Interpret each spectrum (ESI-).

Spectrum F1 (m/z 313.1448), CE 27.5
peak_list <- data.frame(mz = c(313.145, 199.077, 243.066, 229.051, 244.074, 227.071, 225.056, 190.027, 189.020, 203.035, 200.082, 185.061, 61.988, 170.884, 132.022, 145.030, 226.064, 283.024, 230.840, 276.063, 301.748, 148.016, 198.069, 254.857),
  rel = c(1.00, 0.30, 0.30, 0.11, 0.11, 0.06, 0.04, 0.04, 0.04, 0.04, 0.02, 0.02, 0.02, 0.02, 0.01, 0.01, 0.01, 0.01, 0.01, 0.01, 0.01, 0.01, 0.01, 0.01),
  label = c("C19H21O4- precursor", "C13H11O2-", "C14H11O4- (loss of C5H10)", "C13H9O4- (loss of C6H12)", "C14H12O4-•", "C14H11O3- (loss of C5H10O)", "C14H9O3- (loss of C5H12O)", "C10H6O4-•", NA, "C11H7O4-", NA, "C12H9O2-", NA, NA, NA, "C9H5O2-", NA, NA, NA, NA, NA, NA, NA, NA))
Call: [M-H]- of C19H22O4; a weak lead is 8-geranylesculetin, CC(C)=CCCC(C)=CCc1c(O)c(O)cc2ccc(=O)oc12 or something close to it. Class: Prenol lipids. Confidence 0.51.
Structure candidates for C19H22O4 [M-H]-, most likely first: 8-geranylesculetin, CC(C)=CCCC(C)=CCc1c(O)c(O)cc2ccc(=O)oc12 13% | 8-(3,7-dimethylocta-2,6-dienyl)-5,7-dihydroxychromen-2-one, CC(C)=CCCC(C)=CCc1c(O)cc(O)c2ccc(=O)oc12 3% | something else 84%

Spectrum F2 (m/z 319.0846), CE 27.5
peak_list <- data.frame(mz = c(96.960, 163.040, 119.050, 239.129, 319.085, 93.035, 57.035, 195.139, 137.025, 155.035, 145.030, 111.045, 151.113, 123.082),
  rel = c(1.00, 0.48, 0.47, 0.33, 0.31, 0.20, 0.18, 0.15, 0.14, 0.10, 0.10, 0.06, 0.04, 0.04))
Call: Tentative formulas, best first: C13H19O7S- 0.46. Mass differences fit SO3 to 239.129. Small ions: 111.045 C6H7O2-, 93.035 C6H5O-, 57.035 C3H5O-.

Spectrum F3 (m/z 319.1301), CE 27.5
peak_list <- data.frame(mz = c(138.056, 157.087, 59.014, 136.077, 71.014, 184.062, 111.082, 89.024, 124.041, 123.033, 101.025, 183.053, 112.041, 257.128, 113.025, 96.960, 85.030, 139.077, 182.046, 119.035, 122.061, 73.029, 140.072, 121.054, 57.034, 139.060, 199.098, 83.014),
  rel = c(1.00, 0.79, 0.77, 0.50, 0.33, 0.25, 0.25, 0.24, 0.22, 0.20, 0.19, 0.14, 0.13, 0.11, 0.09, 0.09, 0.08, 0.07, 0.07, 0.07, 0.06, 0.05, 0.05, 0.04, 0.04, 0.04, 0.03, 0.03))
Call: Tentative formulas, best first: C16H19N2O5- 0.80. The first would be C16H20N2O5 as [M-H]-. Under C16H19N2O5-: fragments: 184.062 C8H10NO4-, 182.046 C8H8NO4-, 157.087 C8H13O3-, 140.072 C7H10NO2-, 139.077 C8H11O2-, 138.056 C7H8NO2-, 136.077 C8H10NO-, 124.041 C6H6NO2-, 122.061 C7H8NO-, 119.035 C4H7O4-, 113.025 C5H5O3-, 112.041 C5H6NO2-, 111.082 C7H11O-, 101.025 C4H5O3-, 89.024 C3H5O3-, 85.030 C4H5O2-, 73.029 C3H5O2-, 71.014 C3H3O2-, 59.014 C2H3O2-.

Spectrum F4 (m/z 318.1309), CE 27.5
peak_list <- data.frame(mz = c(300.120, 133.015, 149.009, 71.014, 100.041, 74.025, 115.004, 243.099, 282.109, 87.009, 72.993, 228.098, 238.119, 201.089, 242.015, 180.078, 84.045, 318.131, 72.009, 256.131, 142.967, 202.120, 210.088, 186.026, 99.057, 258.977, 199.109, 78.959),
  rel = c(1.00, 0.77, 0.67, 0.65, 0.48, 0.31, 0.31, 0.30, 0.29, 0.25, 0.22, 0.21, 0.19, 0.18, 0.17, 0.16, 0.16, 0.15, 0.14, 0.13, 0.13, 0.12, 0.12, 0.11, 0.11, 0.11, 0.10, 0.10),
  label = c("C12H18N3O6- (loss of H2O)", "C4H5O5-", "C4H5O6-", "C3H3O2-", "C4H6NO2-", "C2H4NO2-", "C4H3O4-", "C10H15N2O5- (loss of C2H5NO2)", "C12H16N3O5- (loss of 2 H2O)", "C3H3O3-", "C2HO3-", "C9H14N3O4- (loss of C3H6O3)", "C11H16N3O3- (loss of CH4O4)", "C8H13N2O4-", NA, "C8H10N3O2-", "C4H6NO-", "C12H20N3O7- precursor", "C2H2NO2-", "C11H18N3O4- (loss of CH2O3)", NA, "C8H16N3O3-", "C9H12N3O3-", NA, "C4H7N2O-", NA, "C9H15N2O3-", NA))
Call: Ion C12H20N3O7-, likely [M-H]- of C12H21N3O7; structure open. Confidence 0.81.
Structure candidates for C12H21N3O7 [M-H]-, most likely first: NC(C(=O)O)C(O)CNC(CCN1CCC1C(=O)O)C(=O)O 44% | NC(CC(NCC(O)CN1CCC1C(=O)O)C(=O)O)C(=O)O (in silico) 3% | something else 53%

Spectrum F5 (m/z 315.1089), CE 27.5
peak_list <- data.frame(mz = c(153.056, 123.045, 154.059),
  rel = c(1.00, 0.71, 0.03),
  label = c("C8H9O3-", "C7H7O2-", NA))
Call: [M-H]- of C14H20O8; a weak lead is Cimidahurinine, OCCc1ccc(O)c(OC2OC(CO)C(O)C(O)C2O)c1 or something close to it. Class: Organooxygen compounds. Confidence 0.51.
Structure candidates for C14H20O8 [M-H]-, most likely first: 2-Hydroxy-4-(2-hydroxyethyl)phenyl-beta-D-glucopyranoside, OCCc1ccc(OC2OC(CO)C(O)C(O)C2O)c(O)c1 10% | Cimidahurinine, OCCc1ccc(O)c(OC2OC(CO)C(O)C(O)C2O)c1 5% | something else 85%

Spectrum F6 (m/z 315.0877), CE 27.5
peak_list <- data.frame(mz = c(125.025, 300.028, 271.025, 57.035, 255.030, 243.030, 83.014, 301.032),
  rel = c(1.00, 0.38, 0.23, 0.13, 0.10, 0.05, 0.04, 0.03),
  label = c("C6H5O3-", NA, NA, "C3H5O-", NA, "C13H7O5- (loss of C4H8O)", NA, NA))
Call: Ion C17H15O6-, likely [M-H]- of C17H16O6; structure open. Confidence 0.85.

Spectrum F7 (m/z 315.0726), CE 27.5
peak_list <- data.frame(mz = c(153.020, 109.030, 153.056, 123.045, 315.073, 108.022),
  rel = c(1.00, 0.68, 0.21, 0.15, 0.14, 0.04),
  label = c("C7H5O4-", "C6H5O2-", "C8H9O3-", "C7H7O2-", "C13H15O9- precursor", NA))
Call: [M-H]- of C13H16O9; a weak lead is 2,3-dihydroxybenzoic acid 3-O-glucoside, O=C(O)c1cccc(OC2OC(CO)C(O)C(O)C2O)c1O or something close to it. Class: Organooxygen compounds. Confidence 0.51.
Structure candidates for C13H16O9 [M-H]-, most likely first: 2,3-dihydroxybenzoic acid 3-O-glucoside, O=C(O)c1cccc(OC2OC(CO)C(O)C(O)C2O)c1O 18% | Protocatechuic acid 3-glucoside, O=C(O)c1ccc(O)c(OC2OC(CO)C(O)C(O)C2O)c1 9% | Protocatechuic acid 4-O-beta-glucoside, O=C(O)c1ccc(OC2OC(CO)C(O)C(O)C2O)c(O)c1 6% | something else 67%

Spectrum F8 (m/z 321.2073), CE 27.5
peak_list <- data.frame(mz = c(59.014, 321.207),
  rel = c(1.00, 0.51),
  label = c("C2H3O2-", "C19H29O4- precursor"))
Call: Ion C19H29O4-, likely [M-H]- of C19H30O4; structure open. Confidence 0.80.

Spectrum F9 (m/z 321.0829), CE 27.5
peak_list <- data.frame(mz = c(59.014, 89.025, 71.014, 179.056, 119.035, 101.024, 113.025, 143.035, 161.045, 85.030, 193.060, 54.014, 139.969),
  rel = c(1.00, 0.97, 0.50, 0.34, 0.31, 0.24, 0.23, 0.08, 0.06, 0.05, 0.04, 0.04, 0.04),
  label = c("C2H3O2-", "C3H5O3-", "C3H3O2-", "C6H11O6-", "C4H7O4-", "C4H5O3-", "C5H5O3-", "C6H7O4-", "C6H9O5-", "C4H5O2-", NA, NA, NA))
Call: Ion C12H17O10-, likely [M+HCOO]- of C11H16O8; structure open. Confidence 0.80.
Structure candidates for C11H16O8 [M+HCOO]-, most likely first: Ranunculin, O=C1C=CC(COC2OC(CO)C(O)C(O)C2O)O1 30% | O=C1OCC=C1COC1OC(CO)C(O)C(O)C1O 3% | something else 67%

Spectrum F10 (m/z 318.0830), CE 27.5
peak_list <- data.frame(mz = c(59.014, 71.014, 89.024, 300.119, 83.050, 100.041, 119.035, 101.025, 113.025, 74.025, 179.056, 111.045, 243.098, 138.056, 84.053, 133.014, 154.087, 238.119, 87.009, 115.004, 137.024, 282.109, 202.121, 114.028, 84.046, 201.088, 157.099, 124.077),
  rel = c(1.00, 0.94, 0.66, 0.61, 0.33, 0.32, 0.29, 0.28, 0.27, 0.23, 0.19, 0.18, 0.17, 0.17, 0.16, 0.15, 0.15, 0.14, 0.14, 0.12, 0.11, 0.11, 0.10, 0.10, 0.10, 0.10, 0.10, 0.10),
  label = c("C2H3O2-", "C3H3O2-", "C3H5O3-", NA, "C5H7O-", "C4H6NO2-", "C4H7O4-", "C4H5O3-", "C5H5O3-", "C2H4NO2-", "C6H11O6-", "C6H7O2-", NA, "C7H8NO2-", NA, "C4H5O5-", "C8H12NO2-", NA, "C3H3O3-", "C4H3O4-", "C7H5O3-", NA, NA, NA, "C4H6NO-", NA, NA, "C7H10NO-"))
Call: Tentative composition C12H16NO9-. Confidence 0.83.

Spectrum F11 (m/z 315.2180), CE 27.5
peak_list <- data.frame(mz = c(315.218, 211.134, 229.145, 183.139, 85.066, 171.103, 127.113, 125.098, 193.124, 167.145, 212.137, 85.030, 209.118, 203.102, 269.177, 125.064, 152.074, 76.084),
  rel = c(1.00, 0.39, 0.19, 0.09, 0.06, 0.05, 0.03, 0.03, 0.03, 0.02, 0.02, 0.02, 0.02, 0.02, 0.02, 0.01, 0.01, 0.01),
  label = c("C17H31O5- precursor", "C12H19O3-", "C12H21O4- (loss of C5H10O)", "C11H19O2-", "C5H9O-", "C9H15O3-", "C8H15O-", "C8H13O-", NA, "C11H19O-", NA, "C4H5O2-", NA, NA, "C15H25O4- (loss of C2H6O)", NA, NA, NA))
Call: Tentatively the lipid FA 17:1;O3 (C17H32O5, [M-H]-). Confidence 0.76.

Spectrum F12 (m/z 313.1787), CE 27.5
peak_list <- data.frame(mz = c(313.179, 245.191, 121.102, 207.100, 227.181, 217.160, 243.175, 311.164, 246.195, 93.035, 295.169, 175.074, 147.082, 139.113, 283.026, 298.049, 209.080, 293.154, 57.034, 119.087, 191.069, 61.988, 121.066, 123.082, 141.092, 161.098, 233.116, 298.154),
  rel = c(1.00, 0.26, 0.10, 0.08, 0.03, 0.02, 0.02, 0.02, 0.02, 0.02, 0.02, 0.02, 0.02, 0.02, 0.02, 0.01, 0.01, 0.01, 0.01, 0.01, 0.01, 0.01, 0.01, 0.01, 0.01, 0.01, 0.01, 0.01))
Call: Small ions: 139.113 C9H15O-, 121.102 C9H13-, 93.035 C6H5O-.

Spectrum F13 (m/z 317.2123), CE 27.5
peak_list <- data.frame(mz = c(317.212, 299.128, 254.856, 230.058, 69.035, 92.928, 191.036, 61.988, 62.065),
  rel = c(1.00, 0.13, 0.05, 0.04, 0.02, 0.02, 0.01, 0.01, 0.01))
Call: Tentative composition C20H29O3-.

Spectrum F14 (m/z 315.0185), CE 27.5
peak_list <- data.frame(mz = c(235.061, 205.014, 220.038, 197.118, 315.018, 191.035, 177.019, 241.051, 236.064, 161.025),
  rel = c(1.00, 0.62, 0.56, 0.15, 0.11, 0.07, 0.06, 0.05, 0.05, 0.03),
  label = c("C12H11O5- (loss of SO3)", NA, "C11H8O5-•", NA, "C12H11O8S- precursor", "C10H7O4-", "C9H5O4-", NA, NA, NA))
Call: Ion C12H11O8S-, likely [M-H]- of C12H12O8S; structure open. Confidence 0.70.
Structure candidates for C12H12O8S [M-H]-, most likely first: COC(=O)c1c(C)oc2cc(OC)c(OS(=O)(=O)O)cc12 34% | something else 66%

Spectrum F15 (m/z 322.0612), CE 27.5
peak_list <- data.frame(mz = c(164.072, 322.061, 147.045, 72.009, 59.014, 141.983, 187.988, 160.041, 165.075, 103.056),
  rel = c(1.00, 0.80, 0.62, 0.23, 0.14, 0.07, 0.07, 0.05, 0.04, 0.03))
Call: Tentative formulas, best first: C11H16NO8S- 0.09. Small ions: 72.009 C2H2NO2-, 59.014 C2H3O2-.

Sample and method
Species named by the depositors: Clematis chinensis
Mass spectrometer: Q Exactive
Title: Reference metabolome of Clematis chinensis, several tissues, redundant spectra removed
